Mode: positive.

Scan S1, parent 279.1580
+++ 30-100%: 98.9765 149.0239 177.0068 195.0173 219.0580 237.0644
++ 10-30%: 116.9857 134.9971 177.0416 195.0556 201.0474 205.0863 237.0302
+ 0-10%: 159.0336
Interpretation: C16H23O4+; most likely C16H22O4 as [M+H]+. No structure assigned. Much of the strong signal is not assigned to this ion. tR 3.3 min.

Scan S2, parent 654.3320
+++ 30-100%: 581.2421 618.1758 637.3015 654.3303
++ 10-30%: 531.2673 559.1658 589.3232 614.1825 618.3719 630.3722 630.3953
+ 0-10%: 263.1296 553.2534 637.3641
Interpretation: Tentative composition C33H54NO8P2+. A better scan would help confirm this. tR 3.1 min.

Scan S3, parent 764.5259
+++ 30-100%: 579.5349 [C37H71O4+ (C6H4NO4P lost)] 623.5038 [C41H67O4+ (C2H8NO4P lost)] 764.5253 [precursor]
+ 0-10%: 762.5820
Interpretation: Tentative composition C43H75NO8P+. A better scan would help confirm this. tR 6.3 min.

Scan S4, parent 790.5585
+++ 30-100%: 790.5569 [precursor]
++ 10-30%: 184.0727 772.5453 [C42H79NO9P+ (H2O lost)]
+ 0-10%: 695.3545 724.4383 788.0198
Interpretation: Tentative composition C42H81NO10P+. Class: Glycerophospholipids. tR 3.4 min.

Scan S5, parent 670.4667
+++ 30-100%: 119.0864 [C9H11+] 653.4412 [C40H61O7+ (NH3 lost)] 670.4681 [precursor]
++ 10-30%: 621.3475
+ 0-10%: 385.2939 519.3688 666.3739
Interpretation: C40H64NO7+; most likely C40H60O7 as [M+NH4]+. No structure assigned. A better scan would help confirm this. tR 5.4 min.
Chance of each structure for C40H60O7 [M+NH4]+: CCCCCCCCCCCCCCCCCC(=O)OCC(O)C1OC(c2ccc(C)cc2)OC2COC(c3ccc(C)cc3)OC21 30%; not listed 70%

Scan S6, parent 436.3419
+++ 30-100%: 149.0231 [C8H5O3+] 391.2845 [C24H39O4+ (C2H7N lost)] 423.3434 436.3424 [precursor]
++ 10-30%: 167.0330 279.1591 [C16H23O4+ (C10H23N lost)]
+ 0-10%: 57.0726 71.0880 184.0735 261.1501 383.3264 383.3526 401.3467 419.3720
Interpretation: Tentative composition C26H46NO4+. This spectrum alone may not be enough to confirm it. tR 3.7 min.

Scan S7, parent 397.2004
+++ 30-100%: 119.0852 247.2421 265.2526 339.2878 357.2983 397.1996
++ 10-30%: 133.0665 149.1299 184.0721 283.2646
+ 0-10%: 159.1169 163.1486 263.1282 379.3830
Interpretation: The ion is C24H29O5+. A better scan would help confirm this. Much of the strong signal is not assigned to this ion. tR 2.8 min.

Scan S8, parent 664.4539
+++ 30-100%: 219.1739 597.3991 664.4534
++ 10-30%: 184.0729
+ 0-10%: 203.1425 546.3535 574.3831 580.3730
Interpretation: Tentative formulas, best first: C34H67NO9P+, score 0.31. tR 3.2 min.

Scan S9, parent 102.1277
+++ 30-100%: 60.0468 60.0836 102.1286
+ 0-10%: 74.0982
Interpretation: Tentative composition C6H16N+. tR 5.5 min.

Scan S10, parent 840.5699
+++ 30-100%: 772.5467 840.5700 [precursor]
++ 10-30%: 184.0727 735.4557 794.5280 [C42H78NNaO9P+ (C2H6O lost)]
+ 0-10%: 360.3240 [C22H43NNaO+] 457.3241 611.4622 657.5009 770.0811 781.4984 [C41H75NaO10P+ (C3H9N lost)] 794.5750 822.5577
Interpretation: Tentatively the lipid PC 36:2;O2 (C44H84NO10P, [M+Na]+). This ion alone may not settle the call. tR 4.5 min.

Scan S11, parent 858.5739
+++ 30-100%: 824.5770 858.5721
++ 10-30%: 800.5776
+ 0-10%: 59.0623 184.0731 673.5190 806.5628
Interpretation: Tentative composition C50H76N5O7+. This ion alone may not settle the call. Much of the strong signal is not assigned to this ion. tR 5.4 min.

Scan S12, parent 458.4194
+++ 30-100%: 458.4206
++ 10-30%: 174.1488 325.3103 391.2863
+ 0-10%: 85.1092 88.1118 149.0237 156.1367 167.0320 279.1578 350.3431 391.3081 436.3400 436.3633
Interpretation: C27H56NO4+; most likely C27H55NO4 as [M+H]+. No structure assigned. tR 5.2 min.

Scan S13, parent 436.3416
+++ 30-100%: 149.0233 [C8H5O3+] 391.2838 [C24H39O4+ (C2H7N lost)]
++ 10-30%: 436.3421 [precursor]
+ 0-10%: 167.0326 191.0711 279.1579 [C16H23O4+ (C10H23N lost)]
Interpretation: C26H46NO4+; most likely C26H42O4 as [M+NH4]+. No structure assigned. Class: Benzene and substituted derivatives. A better scan would help confirm this. tR 3.3 min.

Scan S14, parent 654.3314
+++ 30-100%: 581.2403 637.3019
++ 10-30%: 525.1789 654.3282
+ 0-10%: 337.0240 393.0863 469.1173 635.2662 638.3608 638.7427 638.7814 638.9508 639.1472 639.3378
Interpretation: Tentative composition C33H54NO8P2+. This spectrum alone may not be enough to confirm it. tR 2.6 min.

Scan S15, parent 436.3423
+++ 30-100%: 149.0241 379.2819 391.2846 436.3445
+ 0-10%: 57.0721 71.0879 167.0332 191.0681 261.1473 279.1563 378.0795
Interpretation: The ion is C26H46NO4+. A better scan would help confirm this. tR 2.9 min.

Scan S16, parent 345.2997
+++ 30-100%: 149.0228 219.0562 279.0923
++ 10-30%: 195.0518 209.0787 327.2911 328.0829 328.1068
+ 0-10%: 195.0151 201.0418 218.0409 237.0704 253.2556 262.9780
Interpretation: Tentative composition C20H41O4+. Much of the strong signal is not assigned to this ion. tR 3.3 min.

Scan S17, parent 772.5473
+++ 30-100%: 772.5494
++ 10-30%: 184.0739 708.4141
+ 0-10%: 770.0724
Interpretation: Tentative composition C42H79NO9P+. tR 4.7 min.

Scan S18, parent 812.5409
+++ 30-100%: 812.5407 [precursor]
++ 10-30%: 728.4847 753.4664 [C39H71NaO10P+ (C3H9N lost)]
+ 0-10%: 184.0729 616.1715 617.1736 629.4733 659.2891 794.5331 [C42H78NNaO9P+ (H2O lost)] 809.9510
Interpretation: Tentatively the lipid PC 34:2;O2 (C42H80NO10P, [M+Na]+). tR 3.5 min.

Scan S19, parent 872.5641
+++ 30-100%: 872.5617 [precursor]
++ 10-30%: 184.0728 812.5410 [C44H79NO10P+ (C2H4O2 lost)]
+ 0-10%: 629.4736 753.4684 [C41H70O10P+ (C5H13NO2 lost)] 794.5319 812.4260 836.5413 [C46H79NO10P+ (2 H2O lost)] 854.5526 [C46H81NO11P+ (H2O lost)]
Interpretation: Tentative composition C46H83NO12P+. tR 3.3 min.
Chance of each structure for C46H82NO12P [M+H]+: CCC=CCC(O)C=CC1OC(O)CC(O)C1CC=CCCCC(=O)OC(COC(=O)CCCCCCCC=CCCCCCCCC)COP(=O)([O-])OCC[N+](C)(C)C 17%; CCCCCCCCC=CCCCCCCCC(=O)OCC(COP(=O)([O-])OCC[N+](C)(C)C)OC(=O)CCCC=CCC1C2CC(OO2)C1C=CC(CCCCC)OO 9%; CCC=CCC(C=CC1C2CC(OO2)C1CC=CCCCC(=O)OC(COC(=O)CCCCCCCCCCCCCCCCC)COP(=O)([O-])OCC[N+](C)(C)C)OO 6%; not listed 68%

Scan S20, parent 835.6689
+++ 30-100%: 816.6474 835.6657 [precursor]
++ 10-30%: 184.0734
+ 0-10%: 652.5944 776.5936 [C44H84NNaO6P+ (C3H9N lost)] 801.6785
Interpretation: Probably SM 42:2;O2, C47H93N2O6P, as [M+Na]+. tR 8.1 min.

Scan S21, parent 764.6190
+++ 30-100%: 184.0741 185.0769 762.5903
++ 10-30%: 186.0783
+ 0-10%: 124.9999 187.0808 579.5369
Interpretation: Tentatively the lipid PC O-34:0;O (C42H86NO8P, [M+H]+). tR 6.8 min.

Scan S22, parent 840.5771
+++ 30-100%: 840.5729 [precursor]
++ 10-30%: 184.0730 822.5624 [C46H81NO9P+ (H2O lost)]
+ 0-10%: 450.3476 526.3718 657.5014 [C41H70O4P+ (C5H13NO6 lost)] 740.4853 [C40H71NO9P+ (C6H12O lost)] 781.4964
Interpretation: Tentatively the lipid PC 38:5;O2 (C46H82NO10P, [M+H]+). A better scan would help confirm this. tR 4.1 min.

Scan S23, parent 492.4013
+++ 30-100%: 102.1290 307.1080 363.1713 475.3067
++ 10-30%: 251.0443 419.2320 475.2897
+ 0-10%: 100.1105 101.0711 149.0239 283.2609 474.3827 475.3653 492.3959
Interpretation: Tentative composition C30H54NO4+. A better scan would help confirm this. Much of the strong signal is not assigned to this ion. tR 3.4 min.

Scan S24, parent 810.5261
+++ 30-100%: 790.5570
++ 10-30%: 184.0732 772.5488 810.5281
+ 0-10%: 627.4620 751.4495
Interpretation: Tentative composition C42H78NNaO10P+. This ion alone may not settle the call. Much of the strong signal is not assigned to this ion. tR 3.7 min.

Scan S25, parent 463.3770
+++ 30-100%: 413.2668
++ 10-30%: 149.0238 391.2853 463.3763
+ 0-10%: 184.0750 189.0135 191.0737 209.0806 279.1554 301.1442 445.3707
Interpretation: Tentative composition C27H52NaO4+. This ion alone may not settle the call. Much of the strong signal is not assigned to this ion. tR 5.3 min.

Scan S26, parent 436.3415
+++ 30-100%: 149.0226 391.2854 [C24H39O4+ (C2H7N lost)] 436.3422 [precursor]
++ 10-30%: 167.0336 [C8H7O4+] 279.1595 [C16H23O4+ (C10H23N lost)] 350.3426 [C23H44NO+ (C3H2O3 lost)]
+ 0-10%: 57.0725 71.0861 [C5H11+] 113.1329 [C8H17+] 261.1501 275.1697 350.3698 353.1823 419.1649
Interpretation: The ion is C26H46NO4+. Class: Benzene and substituted derivatives. tR 5.2 min.

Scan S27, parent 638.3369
+++ 30-100%: 509.1835 [C25H35O7P2+ (C8H19N lost)] 565.2455 [C29H43O7P2+ (C4H11N lost)] 621.3071
++ 10-30%: 271.2064 [C19H27O+] 279.1149 [C15H20O3P+] 335.1773 453.1219 [C21H27O7P2+ (C12H27N lost)] 622.3616 638.3337 [precursor]
+ 0-10%: 223.0522 [C11H12O3P+] 622.9332 623.1279 623.3162 623.5227
Interpretation: Tentative composition C33H54NO7P2+. tR 4.7 min.
Chance of each structure for C33H50O7P2 [M+NH4]+: CC(C)(C)c1ccc(OP2OCC3(CO2)COP(=O)(Oc2ccc(C(C)(C)C)cc2C(C)(C)C)OC3)c(C(C)(C)C)c1 39%; not listed 61%

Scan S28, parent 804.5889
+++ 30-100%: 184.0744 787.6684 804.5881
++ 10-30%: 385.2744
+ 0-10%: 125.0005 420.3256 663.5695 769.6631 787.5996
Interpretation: The ion is C47H83NO7P+. Class: Glycerophospholipids. tR 7.8 min.

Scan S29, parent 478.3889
+++ 30-100%: 88.1126 [C5H14N+] 353.3625 478.3892 [precursor]
+ 0-10%: 88.0760 [C4H10NO+] 353.1690 418.1541 433.3257 433.3521
Interpretation: Tentative composition C29H52NO4+. A better scan would help confirm this. tR 5.2 min.

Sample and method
Source: Mus musculus
Preparation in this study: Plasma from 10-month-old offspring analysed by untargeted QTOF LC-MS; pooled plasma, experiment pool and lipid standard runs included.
Run details: treatment: maternal Western high-fat diet, no BPA; material: plasma; time: 10 months
Project: Metabolomics Workbench ST000670 - GNPS - Exposure to high fat diets and bisphenol
Tags: Metabolomics Workbench, ST000670, MS analysis
